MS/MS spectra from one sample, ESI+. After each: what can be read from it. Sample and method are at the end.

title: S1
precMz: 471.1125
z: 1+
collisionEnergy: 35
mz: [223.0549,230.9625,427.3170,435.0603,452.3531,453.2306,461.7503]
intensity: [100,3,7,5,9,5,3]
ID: Formula candidates: C20H23O13+, score 0.71. If right, neutral C20H22O13, [M+H]+. RT = 40.6 min

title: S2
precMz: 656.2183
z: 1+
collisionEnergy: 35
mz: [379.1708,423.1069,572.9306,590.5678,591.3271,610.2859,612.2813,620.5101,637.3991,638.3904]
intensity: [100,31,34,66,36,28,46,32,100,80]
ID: Best ion formula, uncertain: C29H38NO16+. Much of the strong signal is not assigned to this ion. RT = 40.9 min

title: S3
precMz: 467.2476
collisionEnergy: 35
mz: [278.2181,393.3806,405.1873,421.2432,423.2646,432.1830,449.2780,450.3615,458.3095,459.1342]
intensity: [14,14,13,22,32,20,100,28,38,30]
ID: Mass differences fit CH2O2 to 421.2432. RT = 42.2 min

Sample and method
Listed for the study as a whole: Petroselinum crispum, blank sample
Instrument: LTQ-FT (Thermo Fisher Scientific)
Sample: tissue: root; treatment: cultivation shelf grown; organism: Petroselinum crispum; cultivar: Paramount
Dataset: LC-MS analysis of parsley
